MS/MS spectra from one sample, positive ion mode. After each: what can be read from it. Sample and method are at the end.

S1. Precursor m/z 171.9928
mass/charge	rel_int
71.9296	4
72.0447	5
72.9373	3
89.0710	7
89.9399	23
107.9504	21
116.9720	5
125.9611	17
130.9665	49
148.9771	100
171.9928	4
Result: Likely inorganic or metal-containing ion. Confidence 0.80. Retention 5.4 min.

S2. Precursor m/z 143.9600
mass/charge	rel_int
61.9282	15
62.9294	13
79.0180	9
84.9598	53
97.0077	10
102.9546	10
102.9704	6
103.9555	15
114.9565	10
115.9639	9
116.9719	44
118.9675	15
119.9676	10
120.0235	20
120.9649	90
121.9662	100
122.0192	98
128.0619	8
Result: Likely inorganic or metal-containing ion. Confidence 0.80. Retention 5.4 min.

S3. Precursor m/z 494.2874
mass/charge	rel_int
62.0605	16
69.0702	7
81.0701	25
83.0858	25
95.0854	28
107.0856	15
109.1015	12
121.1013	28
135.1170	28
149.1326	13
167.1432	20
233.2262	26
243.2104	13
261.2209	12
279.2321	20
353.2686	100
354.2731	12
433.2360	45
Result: Likely the lipid PE 18:1 (C23H44NO8P, [M+H]+). Confidence 0.87. Retention 5.4 min.
Peak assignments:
  62.0605 C2H8NO+
  69.0702 C5H9+
  81.0701 C6H9+
  83.0858 C6H11+
  95.0854 C7H11+
  107.0856 C8H11+
  109.1015 C8H13+
  121.1013 C9H13+
  135.1170 C10H15+
  149.1326 C11H17+
  167.1432 C11H19O+
  233.2262 C17H29+
  243.2104 C18H27+
  261.2209 C18H29O+
  279.2321 C18H31O2+
  353.2686 C21H37O4+
  433.2360 C21H38O7P+ (loss of C2H7NO)

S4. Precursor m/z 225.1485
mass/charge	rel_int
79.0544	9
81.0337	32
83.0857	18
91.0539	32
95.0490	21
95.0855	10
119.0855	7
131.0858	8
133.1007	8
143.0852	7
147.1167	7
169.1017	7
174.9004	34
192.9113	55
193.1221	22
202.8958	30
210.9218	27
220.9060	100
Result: The ion is C13H21O3+. A better scan would help confirm this. Some main peaks are unassigned, so the spectrum may be mixed. Retention 5.5 min.

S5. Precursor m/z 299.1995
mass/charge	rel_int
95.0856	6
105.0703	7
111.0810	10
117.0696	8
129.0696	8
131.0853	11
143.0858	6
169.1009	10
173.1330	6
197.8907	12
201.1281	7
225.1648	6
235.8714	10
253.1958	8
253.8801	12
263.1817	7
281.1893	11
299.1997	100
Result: Best ion formula, uncertain: C20H27O2+. Confidence 0.80. Retention 5.5 min.
Ranked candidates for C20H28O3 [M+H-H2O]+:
  Phomactin B2, C=C1C2=CC(O)C(C)C1(C)CCC(C)=CCCC1(C)OC1C2=O, p=0.33
  other, p=0.67
Peak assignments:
  95.0856 C7H11+
  105.0703 C8H9+
  111.0810 C7H11O+
  117.0696 C9H9+
  129.0696 C10H9+
  131.0853 C10H11+
  143.0858 C11H11+
  169.1009 C13H13+
  173.1330 C13H17+
  201.1281 C14H17O+ (loss of C6H10O)
  225.1648 C17H21+ (loss of C3H6O2)
  253.1958 C19H25+ (loss of CH2O2)
  281.1893 C20H25O+ (loss of H2O)
  299.1997 C20H27O2+ precursor

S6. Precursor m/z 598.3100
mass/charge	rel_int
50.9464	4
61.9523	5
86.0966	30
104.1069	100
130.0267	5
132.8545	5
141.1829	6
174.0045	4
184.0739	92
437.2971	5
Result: Tentative formulas, best first: C30H45N3NaO8+ (score 0.22, explains 79%). Small ions: 104.1069 C5H14NO+, 86.0966 C5H12N+. Commonly read as 104.1069 (choline), though other structures fit. Retention 5.5 min.

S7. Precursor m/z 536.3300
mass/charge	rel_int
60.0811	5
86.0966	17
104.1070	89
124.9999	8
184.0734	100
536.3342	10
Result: Small ions: 104.1070 C5H14NO+, 86.0966 C5H12N+, 60.0811 C3H10N+. Commonly read as 104.1070 (choline), though other structures fit. Retention 5.6 min.

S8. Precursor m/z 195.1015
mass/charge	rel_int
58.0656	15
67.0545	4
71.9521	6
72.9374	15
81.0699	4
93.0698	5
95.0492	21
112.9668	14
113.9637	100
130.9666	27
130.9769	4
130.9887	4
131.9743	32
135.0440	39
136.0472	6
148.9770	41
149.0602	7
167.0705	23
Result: C11H15O3+; most likely C11H14O3 as [M+H]+. No structure assigned. Some main peaks are unassigned, so the spectrum may be mixed. Retention 5.6 min.

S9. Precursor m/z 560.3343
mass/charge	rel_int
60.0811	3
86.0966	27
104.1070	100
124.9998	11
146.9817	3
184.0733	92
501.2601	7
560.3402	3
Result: Best ion formula, uncertain: C28H51NO8P+. This ion alone may not settle the call. Confidence 0.85. Retention 5.6 min.
Peak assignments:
  86.0966 C5H12N+
  104.1070 C5H14NO+
  124.9998 C2H6O4P+
  184.0733 C5H15NO4P+
  501.2601 C25H42O8P+ (loss of C3H9N)
  560.3402 C28H51NO8P+ precursor

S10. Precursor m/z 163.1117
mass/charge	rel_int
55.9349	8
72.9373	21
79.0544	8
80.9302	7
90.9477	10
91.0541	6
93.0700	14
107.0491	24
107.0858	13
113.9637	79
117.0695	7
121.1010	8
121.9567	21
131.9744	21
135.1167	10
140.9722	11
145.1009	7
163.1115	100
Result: Best ion formula, uncertain: C11H15O+. Retention 5.6 min.

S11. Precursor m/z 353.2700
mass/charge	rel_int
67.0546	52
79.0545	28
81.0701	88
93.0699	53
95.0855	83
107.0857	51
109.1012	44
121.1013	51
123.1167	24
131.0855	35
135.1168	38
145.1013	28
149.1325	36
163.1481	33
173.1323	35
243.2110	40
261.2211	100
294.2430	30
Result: A weak lead: MG 18:3, C21H36O4, [M+H]+. Confidence 0.57. Retention 5.6 min.
Peak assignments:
  67.0546 C5H7+
  79.0545 C6H7+
  81.0701 C6H9+
  93.0699 C7H9+
  95.0855 C7H11+
  107.0857 C8H11+
  109.1012 C8H13+
  121.1013 C9H13+
  123.1167 C9H15+
  131.0855 C10H11+
  135.1168 C10H15+
  145.1013 C11H13+
  149.1325 C11H17+
  163.1481 C12H19+
  173.1323 C13H17+
  243.2110 C18H27+
  261.2211 C18H29O+ (loss of C3H8O3)

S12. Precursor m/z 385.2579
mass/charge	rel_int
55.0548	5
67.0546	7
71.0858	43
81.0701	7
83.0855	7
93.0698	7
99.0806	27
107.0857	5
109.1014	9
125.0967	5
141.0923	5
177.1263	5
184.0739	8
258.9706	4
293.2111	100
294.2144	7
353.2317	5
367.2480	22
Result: A weak lead: MG 18:3;O2, C21H36O6, [M+H]+. Confidence 0.58. Retention 5.6 min.
Peak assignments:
  55.0548 C4H7+
  67.0546 C5H7+
  71.0858 C5H11+
  81.0701 C6H9+
  83.0855 C6H11+
  93.0698 C7H9+
  99.0806 C6H11O+
  107.0857 C8H11+
  109.1014 C8H13+
  125.0967 C8H13O+
  293.2111 C18H29O3+ (loss of C3H8O3)
  353.2317 C20H33O5+ (loss of CH4O)
  367.2480 C21H35O5+ (loss of H2O)

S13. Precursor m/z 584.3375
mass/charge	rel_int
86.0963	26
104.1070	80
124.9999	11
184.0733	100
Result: A weak lead: LPC 22:6;O, C30H50NO8P, [M+H]+. Confidence 0.58. Retention 5.6 min.
Peak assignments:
  86.0963 C5H12N+
  104.1070 C5H14NO+
  124.9999 C2H6O4P+
  184.0733 C5H15NO4P+

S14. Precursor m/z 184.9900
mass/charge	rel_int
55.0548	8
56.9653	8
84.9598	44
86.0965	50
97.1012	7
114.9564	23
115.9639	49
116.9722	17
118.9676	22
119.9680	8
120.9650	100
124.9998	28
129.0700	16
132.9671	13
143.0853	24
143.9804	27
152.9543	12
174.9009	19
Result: Likely inorganic or metal-containing ion. Confidence 0.80. Retention 5.6 min.

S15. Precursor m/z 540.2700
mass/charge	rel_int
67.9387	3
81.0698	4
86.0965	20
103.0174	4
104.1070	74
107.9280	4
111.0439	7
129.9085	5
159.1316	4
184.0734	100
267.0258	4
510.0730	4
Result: Best ion formula, uncertain: C25H44NNaO8P+. This ion alone may not settle the call. Confidence 0.63. Retention 5.7 min.
Peak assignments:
  86.0965 C5H12N+
  104.1070 C5H14NO+
  111.0439 C6H7O2+

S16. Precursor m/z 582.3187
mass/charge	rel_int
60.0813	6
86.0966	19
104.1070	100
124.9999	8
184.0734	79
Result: Best ion formula, uncertain: C30H49NO8P+. Class: Glycerophospholipids. Confidence 0.76. Retention 5.7 min.
Peak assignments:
  60.0813 C3H10N+
  86.0966 C5H12N+
  104.1070 C5H14NO+
  124.9999 C2H6O4P+
  184.0734 C5H15NO4P+

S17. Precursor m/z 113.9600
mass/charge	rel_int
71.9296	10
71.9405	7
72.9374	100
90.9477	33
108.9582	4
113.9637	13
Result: Likely inorganic or metal-containing ion. Confidence 0.80. Retention 5.7 min.

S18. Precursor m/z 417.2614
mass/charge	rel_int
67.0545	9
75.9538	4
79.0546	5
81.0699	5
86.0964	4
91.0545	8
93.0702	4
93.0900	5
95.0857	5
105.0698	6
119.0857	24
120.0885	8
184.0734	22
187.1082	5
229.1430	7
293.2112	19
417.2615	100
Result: Small ions: 119.0857 C9H11+, 105.0698 C8H9+, 95.0857 C7H11+, 93.0702 C7H9+, 91.0545 C7H7+, 86.0964 C5H12N+, 81.0699 C6H9+, 79.0546 C6H7+, 67.0545 C5H7+. Commonly read as 91.0545 (benzyl or tropylium), though other structures fit. Retention 5.7 min.

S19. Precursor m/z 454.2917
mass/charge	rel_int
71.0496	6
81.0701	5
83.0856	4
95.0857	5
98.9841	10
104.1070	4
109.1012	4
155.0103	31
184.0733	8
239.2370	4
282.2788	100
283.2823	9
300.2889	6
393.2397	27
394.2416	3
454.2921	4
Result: Likely the lipid LPE 16:0 (C21H44NO7P, [M+H]+). Confidence 0.82. Retention 5.7 min.
Peak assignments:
  71.0496 C4H7O+
  81.0701 C6H9+
  95.0857 C7H11+
  98.9841 H4O4P+
  155.0103 C3H8O5P+
  184.0733 C5H15NO4P+
  282.2788 C18H36NO+
  300.2889 C18H38NO2+
  393.2397 C19H38O6P+ (loss of C2H7NO)
  454.2921 C21H45NO7P+ precursor

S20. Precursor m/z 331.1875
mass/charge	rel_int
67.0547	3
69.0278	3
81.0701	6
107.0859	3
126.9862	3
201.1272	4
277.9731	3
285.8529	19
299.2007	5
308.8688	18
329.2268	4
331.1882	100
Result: Best ion formula, uncertain: C18H28NaO4+. Retention 5.7 min.

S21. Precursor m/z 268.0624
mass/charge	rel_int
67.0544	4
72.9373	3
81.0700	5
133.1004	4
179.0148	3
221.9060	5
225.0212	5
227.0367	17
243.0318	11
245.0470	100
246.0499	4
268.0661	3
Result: Reads as iron adduct ion (FeC11H18NO3+). Confidence 0.57. Retention 5.7 min.

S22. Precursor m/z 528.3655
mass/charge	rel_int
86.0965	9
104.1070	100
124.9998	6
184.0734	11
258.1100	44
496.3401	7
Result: Tentative formulas, best first: C25H55NO8P+ (score 0.42, explains 96%). Small ions: 104.1070 C5H14NO+, 86.0965 C5H12N+. Commonly read as 104.1070 (choline), though other structures fit. Retention 5.7 min.

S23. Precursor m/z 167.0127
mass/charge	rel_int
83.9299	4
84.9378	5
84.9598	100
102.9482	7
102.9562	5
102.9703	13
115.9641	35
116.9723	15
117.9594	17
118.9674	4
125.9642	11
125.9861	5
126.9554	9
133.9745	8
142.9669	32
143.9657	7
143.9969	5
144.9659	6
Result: Likely inorganic or metal-containing ion. Confidence 0.80. Retention 5.8 min.

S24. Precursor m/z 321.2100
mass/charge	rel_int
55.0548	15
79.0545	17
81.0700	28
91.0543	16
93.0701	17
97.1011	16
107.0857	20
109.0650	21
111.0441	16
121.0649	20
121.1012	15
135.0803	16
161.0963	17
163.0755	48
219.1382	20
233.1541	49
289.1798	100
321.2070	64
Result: Small ions: 121.1012 C9H13+, 121.0649 C8H9O+, 111.0441 C6H7O2+, 109.0650 C7H9O+, 107.0857 C8H11+, 97.1011 C7H13+, 93.0701 C7H9+, 91.0543 C7H7+, 81.0700 C6H9+, 79.0545 C6H7+, 55.0548 C4H7+. Commonly read as 91.0543 (benzyl or tropylium), though other structures fit. Retention 5.8 min.

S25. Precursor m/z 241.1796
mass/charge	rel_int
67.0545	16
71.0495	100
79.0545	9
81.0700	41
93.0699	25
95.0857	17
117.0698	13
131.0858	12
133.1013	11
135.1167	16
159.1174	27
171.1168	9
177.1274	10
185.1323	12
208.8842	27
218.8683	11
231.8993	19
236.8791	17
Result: C14H25O3+; most likely C14H24O3 as [M+H]+. No structure assigned. Confidence 0.83. Retention 5.8 min.
Ranked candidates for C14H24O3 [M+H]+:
  methyl 12-methoxydodeca-9,11-dienoate, COC=CC=CCCCCCCCC(=O)OC, p=0.20
  other, p=0.80
Peak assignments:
  67.0545 C5H7+
  71.0495 C4H7O+
  79.0545 C6H7+
  81.0700 C6H9+
  93.0699 C7H9+
  95.0857 C7H11+
  117.0698 C9H9+
  131.0858 C10H11+
  135.1167 C10H15+
  159.1174 C12H15+ (loss of C2H10O3)
  171.1168 C13H15+ (loss of CH10O3)
  177.1274 C12H17O+ (loss of C2H8O2)

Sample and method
Species: Mus musculus
Mass spectrometer: Q Exactive
Study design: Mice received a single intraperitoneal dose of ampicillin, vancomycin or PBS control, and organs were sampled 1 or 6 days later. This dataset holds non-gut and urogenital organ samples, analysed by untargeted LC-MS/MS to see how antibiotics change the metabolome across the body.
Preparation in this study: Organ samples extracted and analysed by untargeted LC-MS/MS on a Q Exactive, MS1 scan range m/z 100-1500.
Sex: female
Material: heart
Title: ABX 3D Mouse Plates 22-28
Keywords: 3DMouse
Accession: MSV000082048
